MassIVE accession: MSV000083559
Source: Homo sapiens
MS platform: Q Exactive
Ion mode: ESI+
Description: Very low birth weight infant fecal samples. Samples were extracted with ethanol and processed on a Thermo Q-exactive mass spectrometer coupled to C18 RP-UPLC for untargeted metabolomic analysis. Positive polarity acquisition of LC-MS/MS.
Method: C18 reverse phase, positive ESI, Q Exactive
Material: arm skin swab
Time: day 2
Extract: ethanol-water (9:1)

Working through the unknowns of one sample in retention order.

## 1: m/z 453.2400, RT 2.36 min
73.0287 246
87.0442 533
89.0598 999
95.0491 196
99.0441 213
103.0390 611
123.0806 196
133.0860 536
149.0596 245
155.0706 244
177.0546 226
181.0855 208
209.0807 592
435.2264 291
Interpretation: Fragments with one fitting formula: 155.0706 C8H11O3+, 103.0390 C4H7O3+, 89.0598 C4H9O2+, 87.0442 C4H7O2+, 73.0287 C3H5O2+.

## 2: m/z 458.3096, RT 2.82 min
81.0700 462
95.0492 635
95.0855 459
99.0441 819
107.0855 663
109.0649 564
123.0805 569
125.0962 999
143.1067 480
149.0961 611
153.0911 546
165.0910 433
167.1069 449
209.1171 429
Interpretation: Ranked ion formulas (unconfirmed): C24H44NO7+ (score 0.33, explains 100%). Fragments with one fitting formula: 107.0855 C8H11+, 95.0855 C7H11+, 81.0700 C6H9+.

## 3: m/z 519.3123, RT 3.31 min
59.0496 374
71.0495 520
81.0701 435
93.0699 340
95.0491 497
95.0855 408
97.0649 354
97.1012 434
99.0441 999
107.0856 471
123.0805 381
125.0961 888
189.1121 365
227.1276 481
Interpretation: Ranked ion formulas (unconfirmed): C33H43O5+ (score 0.19, explains 100%). Fragments with one fitting formula: 107.0856 C8H11+, 97.1012 C7H13+, 95.0855 C7H11+, 93.0699 C7H9+, 81.0701 C6H9+, 71.0495 C4H7O+, 59.0496 C3H7O+.

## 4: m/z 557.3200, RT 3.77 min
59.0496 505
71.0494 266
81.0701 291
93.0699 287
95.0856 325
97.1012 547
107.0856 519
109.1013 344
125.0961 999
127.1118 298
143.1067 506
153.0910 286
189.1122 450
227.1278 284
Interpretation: Fragments with one fitting formula: 109.1013 C8H13+, 107.0856 C8H11+, 97.1012 C7H13+, 95.0856 C7H11+, 93.0699 C7H9+, 81.0701 C6H9+, 71.0494 C4H7O+, 59.0496 C3H7O+.

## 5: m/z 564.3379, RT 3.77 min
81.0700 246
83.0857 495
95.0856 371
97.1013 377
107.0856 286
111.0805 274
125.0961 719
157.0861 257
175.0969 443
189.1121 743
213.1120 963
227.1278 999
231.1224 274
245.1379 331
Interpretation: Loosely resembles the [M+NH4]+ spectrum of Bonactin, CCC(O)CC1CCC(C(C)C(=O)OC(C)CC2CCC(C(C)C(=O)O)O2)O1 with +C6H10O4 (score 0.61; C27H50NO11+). Ranked ion formulas (unconfirmed): C27H50NO11+ (score 0.30, explains 100%). Fragments with one fitting formula: 107.0856 C8H11+, 97.1013 C7H13+, 95.0856 C7H11+, 83.0857 C6H11+, 81.0700 C6H9+.

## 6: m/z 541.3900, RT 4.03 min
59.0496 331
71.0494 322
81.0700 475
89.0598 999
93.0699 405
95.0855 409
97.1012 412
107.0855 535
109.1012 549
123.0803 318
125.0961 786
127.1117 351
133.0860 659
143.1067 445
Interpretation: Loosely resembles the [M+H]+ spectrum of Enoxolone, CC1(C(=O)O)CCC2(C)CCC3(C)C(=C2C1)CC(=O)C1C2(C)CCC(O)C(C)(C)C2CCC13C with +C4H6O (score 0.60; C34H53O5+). Fragments with one fitting formula: 109.1012 C8H13+, 107.0855 C8H11+, 97.1012 C7H13+, 95.0855 C7H11+, 93.0699 C7H9+, 89.0598 C4H9O2+, 81.0700 C6H9+, 59.0496 C3H7O+.

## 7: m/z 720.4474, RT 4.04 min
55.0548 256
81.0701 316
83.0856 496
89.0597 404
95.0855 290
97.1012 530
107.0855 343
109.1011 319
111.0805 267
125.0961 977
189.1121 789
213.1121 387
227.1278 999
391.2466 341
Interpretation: Fragments with one fitting formula: 109.1011 C8H13+, 107.0855 C8H11+, 97.1012 C7H13+, 95.0855 C7H11+, 89.0597 C4H9O2+, 83.0856 C6H11+, 81.0701 C6H9+, 55.0548 C4H7+.

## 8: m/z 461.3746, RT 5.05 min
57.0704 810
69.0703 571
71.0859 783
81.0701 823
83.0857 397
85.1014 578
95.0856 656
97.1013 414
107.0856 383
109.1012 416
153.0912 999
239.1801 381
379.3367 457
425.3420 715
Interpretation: Ranked ion formulas (unconfirmed): C28H49N2O3+ (score 0.36, explains 86%). Fragments with one fitting formula: 109.1012 C8H13+, 107.0856 C8H11+, 97.1013 C7H13+, 95.0856 C7H11+, 85.1014 C6H13+, 83.0857 C6H11+, 81.0701 C6H9+, 71.0859 C5H11+, 69.0703 C5H9+, 57.0704 C4H9+.

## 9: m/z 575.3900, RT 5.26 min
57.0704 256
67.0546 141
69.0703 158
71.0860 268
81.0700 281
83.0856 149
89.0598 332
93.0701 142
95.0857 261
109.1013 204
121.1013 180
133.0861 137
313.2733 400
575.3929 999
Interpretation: Ranked ion formulas (unconfirmed): C29H55N2O9+ (score 0.18, explains 96%). Fragments with one fitting formula: 109.1013 C8H13+, 95.0857 C7H11+, 93.0701 C7H9+, 89.0598 C4H9O2+, 83.0856 C6H11+, 81.0700 C6H9+, 71.0860 C5H11+, 69.0703 C5H9+, 67.0546 C5H7+, 57.0704 C4H9+.

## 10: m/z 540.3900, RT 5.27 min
57.0704 177 C4H9+
59.0497 100 C3H7O+
59.0608 131
71.0858 156 C5H11+
81.0701 146 C6H9+
87.0443 108 C4H7O2+
89.0599 250
95.0856 101 C7H11+
99.0441 104 C5H7O2+
109.1011 101 C8H13+
133.0861 123
283.2625 626 C18H35O2+
284.2661 999
285.2686 119
Interpretation: Tentative composition C28H55NNaO7+. This ion alone may not settle the call.

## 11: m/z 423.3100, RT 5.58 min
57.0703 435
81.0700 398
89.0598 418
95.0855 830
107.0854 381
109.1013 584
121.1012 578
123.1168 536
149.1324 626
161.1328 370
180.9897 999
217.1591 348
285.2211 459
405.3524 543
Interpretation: Fragments with one fitting formula: 161.1328 C12H17+, 149.1324 C11H17+, 123.1168 C9H15+, 109.1013 C8H13+, 107.0854 C8H11+, 95.0855 C7H11+, 89.0598 C4H9O2+, 81.0700 C6H9+, 57.0703 C4H9+.

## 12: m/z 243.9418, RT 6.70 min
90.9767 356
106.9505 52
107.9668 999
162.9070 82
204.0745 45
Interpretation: Likely inorganic or metal-containing ion.
